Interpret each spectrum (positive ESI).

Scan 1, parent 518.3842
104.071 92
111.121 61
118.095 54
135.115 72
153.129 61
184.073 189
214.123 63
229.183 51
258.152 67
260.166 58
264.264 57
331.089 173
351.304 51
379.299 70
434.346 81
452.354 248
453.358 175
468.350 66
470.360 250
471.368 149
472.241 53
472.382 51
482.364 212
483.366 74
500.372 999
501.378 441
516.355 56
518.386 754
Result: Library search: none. No confident formula. Precursor loses H2O to 500.372, 2 H2O to 482.364. Small ions: 104.071 C4H10NO2+. Retention 500 s.

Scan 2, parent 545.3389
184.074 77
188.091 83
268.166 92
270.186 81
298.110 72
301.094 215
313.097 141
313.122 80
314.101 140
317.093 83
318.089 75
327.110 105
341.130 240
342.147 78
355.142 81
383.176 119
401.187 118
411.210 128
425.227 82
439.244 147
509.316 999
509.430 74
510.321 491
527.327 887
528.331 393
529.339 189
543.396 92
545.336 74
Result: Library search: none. No confident formula. Precursor loses H2O to 527.327, 2 H2O to 509.316. Retention 502 s.

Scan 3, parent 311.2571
67.054 104 C5H7+
81.072 247
91.055 113 C7H7+
93.070 124 C7H9+
95.086 429 C7H11+
96.088 159
97.102 117 C7H13+
107.083 233
109.101 219 C8H13+
113.059 90 C6H9O2+ loss of C13H26O
121.100 96 C9H13+ loss of C10H22O3
123.115 92
125.097 531 C8H13O+ loss of C11H22O2
127.076 152 C7H11O2+ loss of C12H24O
135.114 109
139.112 88 C9H15O+ loss of C10H20O2
141.127 268 C9H17O+ loss of C10H18O2
145.105 97
153.126 88
169.158 434 C11H21O+ loss of C8H14O2
183.138 999 C11H19O2+ loss of C8H16O
184.143 93
186.053 113
251.237 227 C17H31O+ loss of C2H4O2
261.219 94 C18H29O+ loss of CH6O2
268.096 109
279.232 98 C18H31O2+ loss of CH4O
309.326 102
Result: Composition C19H35O3+; not identified further. Likely class: Fatty Acyls. A better scan would help confirm this. (p = 0.95). Retention 503 s.

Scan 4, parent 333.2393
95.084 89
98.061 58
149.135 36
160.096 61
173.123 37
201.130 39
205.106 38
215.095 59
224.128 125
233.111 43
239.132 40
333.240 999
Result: Composition C19H34NaO3+; not identified further. This ion alone may not settle the call. Retention 503 s.

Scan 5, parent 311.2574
71.086 216
79.055 144 C6H7+
81.070 290 C6H9+
83.085 97 C6H11+
85.065 92 C5H9O+
91.053 100 C7H7+
93.070 220 C7H9+
95.086 693 C7H11+
109.100 394 C8H13+
121.101 331 C9H13+ loss of C10H22O3
123.116 146 C9H15+ loss of C10H20O3
125.095 585 C8H13O+ loss of C11H22O2
131.086 108 C10H11+ loss of C9H24O3
133.100 123
135.117 306 C10H15+ loss of C9H20O3
141.127 264 C9H17O+ loss of C10H18O2
145.102 92 C11H13+ loss of C8H22O3
153.128 315
163.149 102
165.129 94
169.159 613 C11H21O+ loss of C8H14O2
170.163 142
181.159 103 C12H21O+ loss of C7H14O2
183.138 999 C11H19O2+ loss of C8H16O
184.144 98
186.053 134
243.211 100 C18H27+ loss of CH8O3
251.237 123 C17H31O+ loss of C2H4O2
Result: Likely formula C19H34O3 ([M+H]+, ion C19H35O3+). (p = 0.72). Retention 504 s.

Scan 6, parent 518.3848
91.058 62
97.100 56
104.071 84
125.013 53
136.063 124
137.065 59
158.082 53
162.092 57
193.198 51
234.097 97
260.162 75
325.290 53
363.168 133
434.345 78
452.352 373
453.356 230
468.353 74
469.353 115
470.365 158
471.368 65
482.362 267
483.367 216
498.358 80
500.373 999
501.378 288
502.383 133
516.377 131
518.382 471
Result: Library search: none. No confident formula. Precursor loses H2O to 500.373, 2 H2O to 482.362. Small ions: 104.071 C4H10NO2+. Retention 507 s.

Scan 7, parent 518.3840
83.087 76
104.070 57 C4H10NO2+
104.090 63
126.052 84
136.063 161
147.117 60 C11H15+
162.091 67 C10H12NO+
174.077 76 C7H12NO4+
184.075 57 C12H10NO+
212.126 61 C11H18NO3+
234.097 152
247.240 78 C18H31+
248.251 61
260.163 144 C16H22NO2+
370.312 56
379.296 87
452.356 441
453.355 180 C27H49O5+ loss of C4H3N
454.356 95
468.348 160 C30H46NO3+ loss of CH6O2
470.361 139 C30H48NO3+ loss of CH4O2
482.369 241
483.369 75
498.358 111
500.375 999 C31H50NO4+ loss of H2O
501.380 406
516.378 126
518.383 571 C31H52NO5+ (precursor)
Result: Ion formula probably C31H52NO5+. A better scan would help confirm this. (p = 0.61). Retention 510 s.

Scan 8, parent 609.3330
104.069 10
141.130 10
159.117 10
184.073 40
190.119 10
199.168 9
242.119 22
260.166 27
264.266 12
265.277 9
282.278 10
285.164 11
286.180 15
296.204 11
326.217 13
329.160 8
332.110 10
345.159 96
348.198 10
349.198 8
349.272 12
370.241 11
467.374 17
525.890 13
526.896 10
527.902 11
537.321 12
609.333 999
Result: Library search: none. Formula candidates: C35H49N2O5S+ 0.16. Small ions: 159.117 C12H15+. Retention 514 s.

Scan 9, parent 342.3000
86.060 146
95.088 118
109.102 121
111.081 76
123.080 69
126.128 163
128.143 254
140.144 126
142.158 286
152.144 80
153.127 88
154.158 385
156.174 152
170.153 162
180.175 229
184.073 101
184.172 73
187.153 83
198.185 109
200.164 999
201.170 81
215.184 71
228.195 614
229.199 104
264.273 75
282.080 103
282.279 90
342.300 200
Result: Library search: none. Formula candidates: C20H40NO3+ 0.82. Top candidate: [M+H]+ of C20H39NO3. Under C20H40NO3+: peaks explained: 282.279 C18H36NO+, 228.195 C13H26NO2+, 200.164 C11H22NO2+, 198.185 C12H24NO+, 180.175 C12H22N+, 170.153 C10H20NO+, 156.174 C10H22N+, 154.158 C10H20N+, 153.127 C10H17O+, 142.158 C9H20N+, 140.144 C9H18N+, 128.143 C8H18N+, 126.128 C8H16N+, 123.080 C8H11O+, 111.081 C7H11O+, 86.060 C4H8NO+. Retention 516 s.

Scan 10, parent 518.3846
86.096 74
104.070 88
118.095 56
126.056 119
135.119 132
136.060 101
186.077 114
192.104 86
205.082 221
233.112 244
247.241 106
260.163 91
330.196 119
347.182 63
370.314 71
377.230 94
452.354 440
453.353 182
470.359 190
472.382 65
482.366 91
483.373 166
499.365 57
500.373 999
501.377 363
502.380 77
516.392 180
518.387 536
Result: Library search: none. No confident formula. Precursor loses H2O to 500.373. Small ions: 104.070 C4H10NO2+, 86.096 C5H12N+. Retention 516 s.

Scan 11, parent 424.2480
67.058 45
93.070 51 C7H9+
132.100 54
153.067 50
159.068 71
159.119 45
172.167 47
185.090 52
189.093 50
199.096 47 C10H15O4+
211.097 781 C14H13NO+•
212.103 95
228.091 45
239.099 62
245.065 46
267.089 162 C16H13NO3+•
268.091 58
268.173 91
274.159 46 C20H20N+ loss of C6H14O4
295.149 67
315.120 63
347.201 52 C24H27O2+ loss of C2H7NO2
362.240 76
378.136 65
378.174 47
378.207 999 C24H28NO3+ loss of C2H6O
379.209 382
405.293 76
Result: Ion formula probably C26H34NO4+. (p = 0.53). Retention 517 s.

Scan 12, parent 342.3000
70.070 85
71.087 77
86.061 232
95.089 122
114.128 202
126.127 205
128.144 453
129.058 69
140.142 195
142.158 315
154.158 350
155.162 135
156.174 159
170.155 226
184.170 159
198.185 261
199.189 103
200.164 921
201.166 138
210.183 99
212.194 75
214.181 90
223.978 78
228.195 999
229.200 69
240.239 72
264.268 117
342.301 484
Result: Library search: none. Formula candidates: C20H40NO3+ 0.81. Top candidate: [M+H]+ of C20H39NO3. Under C20H40NO3+: peaks explained: 264.268 C18H34N+, 228.195 C13H26NO2+, 214.181 C12H24NO2+, 210.183 C13H24NO+, 200.164 C11H22NO2+, 198.185 C12H24NO+, 184.170 C11H22NO+, 156.174 C10H22N+, 154.158 C10H20N+, 142.158 C9H20N+, 128.144 C8H18N+, 126.127 C8H16N+, 114.128 C7H16N+, 86.061 C4H8NO+. Retention 520 s.

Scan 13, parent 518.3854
104.070 131 C4H10NO2+
126.052 70
136.062 374
143.107 68 C8H15O2+
163.149 77
175.110 104
177.049 79
205.078 255
211.102 79
260.168 140
261.143 93
307.109 74
363.172 81
375.227 84
440.355 80
452.354 332 C30H46NO2+ loss of CH6O3
453.354 220 C27H49O5+ loss of C4H3N
468.346 90 C30H46NO3+ loss of CH6O2
470.362 174 C30H48NO3+ loss of CH4O2
472.375 79 C30H50NO3+ loss of CH2O2
478.260 73
482.364 239 C31H48NO3+ loss of 2 H2O
500.374 999 C31H50NO4+ loss of H2O
501.379 456
502.387 127
516.367 166
516.396 96
518.382 533 C31H52NO5+ (precursor)
Result: Ion formula probably C31H52NO5+. A better scan would help confirm this. (p = 0.85). Retention 523 s.

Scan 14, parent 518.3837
95.085 108 C7H11+
104.070 120 C4H10NO2+
121.102 78 C9H13+
123.041 110
132.066 83 C5H10NO3+
136.061 166
146.023 70
147.118 63
161.137 100
172.076 94 C11H10NO+
177.049 195
184.075 68 C12H10NO+
192.100 78
211.095 64 C11H15O4+
244.135 92
260.167 123
307.108 73
324.858 82
452.354 374
453.356 246 C27H49O5+ loss of C4H3N
470.365 87
472.381 132
482.360 278 C31H48NO3+ loss of 2 H2O
483.366 63
500.373 999 C31H50NO4+ loss of H2O
501.377 324
516.390 167
518.386 548 C31H52NO5+ (precursor)
Result: Ion formula probably C31H52NO5+. (p = 0.80). Retention 525 s.

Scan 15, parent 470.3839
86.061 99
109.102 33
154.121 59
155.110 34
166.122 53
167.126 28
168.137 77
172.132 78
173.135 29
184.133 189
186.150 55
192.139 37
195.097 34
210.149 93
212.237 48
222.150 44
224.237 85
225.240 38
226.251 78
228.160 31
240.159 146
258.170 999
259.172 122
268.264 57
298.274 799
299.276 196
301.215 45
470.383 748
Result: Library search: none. Formula candidates: C27H52NO5+ 0.64. Under C27H52NO5+: fragment formulas: 298.274 C18H36NO2+, 268.264 C17H34NO+, 258.170 C13H24NO4+, 240.159 C13H22NO3+, 226.251 C15H32N+, 224.237 C15H30N+, 212.237 C14H30N+, 210.149 C12H20NO2+, 184.133 C10H18NO2+, 172.132 C9H18NO2+, 168.137 C10H18NO+, 166.122 C10H16NO+, 86.061 C4H8NO+. Retention 527 s.

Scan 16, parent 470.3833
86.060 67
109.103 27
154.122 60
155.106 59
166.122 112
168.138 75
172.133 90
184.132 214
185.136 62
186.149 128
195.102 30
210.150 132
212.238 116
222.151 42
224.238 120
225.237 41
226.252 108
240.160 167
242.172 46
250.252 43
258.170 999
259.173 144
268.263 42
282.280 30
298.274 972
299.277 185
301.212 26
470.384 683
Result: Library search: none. Formula candidates: C27H52NO5+ 0.76. Under C27H52NO5+: main product ions: 298.274 C18H36NO2+, 268.263 C17H34NO+, 258.170 C13H24NO4+, 250.252 C17H32N+, 240.160 C13H22NO3+, 226.252 C15H32N+, 224.238 C15H30N+, 212.238 C14H30N+, 186.149 C10H20NO2+, 184.132 C10H18NO2+, 172.133 C9H18NO2+, 168.138 C10H18NO+, 166.122 C10H16NO+, 155.106 C9H15O2+, 154.122 C9H16NO+, 86.060 C4H8NO+. Retention 527 s.

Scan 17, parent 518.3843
81.073 54
95.084 67 C7H11+
123.049 58
136.061 568
147.116 64 C11H15+
158.081 50 C7H12NO3+
186.072 77
210.115 84
222.111 50 C12H16NO3+
238.108 68 C12H16NO4+
247.243 72 C18H31+
260.166 116
268.169 72 C18H22NO+
434.338 60
452.354 288
453.353 107 C27H49O5+ loss of C4H3N
470.364 209 C30H48NO3+ loss of CH4O2
471.371 83
472.377 70 C30H50NO3+ loss of CH2O2
478.252 73
482.369 224
483.366 113 C31H49NO3+•
484.369 73
500.373 999 C31H50NO4+ loss of H2O
501.376 557 C31H51NO4+•
502.381 82
516.370 241
518.386 403 C31H52NO5+ (precursor)
Result: Ion formula probably C31H52NO5+. A better scan would help confirm this. (p = 0.76). Retention 531 s.

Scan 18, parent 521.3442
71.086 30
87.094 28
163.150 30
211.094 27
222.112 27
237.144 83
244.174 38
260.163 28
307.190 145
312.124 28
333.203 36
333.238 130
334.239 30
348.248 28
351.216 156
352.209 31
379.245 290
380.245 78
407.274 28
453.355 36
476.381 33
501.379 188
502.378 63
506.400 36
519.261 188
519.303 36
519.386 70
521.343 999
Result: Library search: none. No confident formula. Small ions: 71.086 C5H11+. Retention 539 s.

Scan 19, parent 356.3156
81.069 239 C6H9+
83.087 176
86.061 76 C4H8NO+
93.072 108
97.102 802 C7H13+
99.115 110 C7H15+
107.087 105
112.111 86 C7H14N+
125.097 851 C8H13O+
126.101 116
128.144 257 C8H18N+
140.143 454 C9H18N+
142.160 349 C9H20N+
143.160 78
153.090 146 C9H13O2+
154.161 145
156.174 246 C10H22N+
159.073 122
171.102 438 C9H15O3+ loss of C12H27N
180.178 93
184.170 162
196.168 98 C12H22NO+ loss of C9H20O2
198.187 93
214.179 974 C12H24NO2+ loss of C9H18O
215.180 105
228.196 999 C13H26NO2+ loss of C8H16O
229.196 124
242.211 80 C14H28NO2+ loss of C7H14O
Result: Ion formula probably C21H42NO3+. (p = 0.54). Retention 543 s.

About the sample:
Organism or sample type: Pseudomonas aeruginosa
MS platform: impact
Run details: strain: PAO1; medium: Soothill artificial sputum medium; time: 72 h; porcine gastric mucin % w/v: 0.5; setting: static 24-well plate, 37 C
Study: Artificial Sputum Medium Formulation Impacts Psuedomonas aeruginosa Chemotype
Keywords: artificial sputum medium, ASM, Biofilm
Accession: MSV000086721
